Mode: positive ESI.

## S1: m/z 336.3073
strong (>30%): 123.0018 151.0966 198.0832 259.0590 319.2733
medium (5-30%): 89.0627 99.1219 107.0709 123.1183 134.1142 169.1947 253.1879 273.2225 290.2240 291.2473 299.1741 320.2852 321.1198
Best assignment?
Ion formula C18H42NO4+; adduct and structure open. This scan alone may not settle the call. RT 405 s.

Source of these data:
Sample origin: Homo sapiens
Acquired on: maXis
Preparation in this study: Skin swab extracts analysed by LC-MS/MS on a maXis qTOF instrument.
Material: skin swab extract
Study: skin swabs
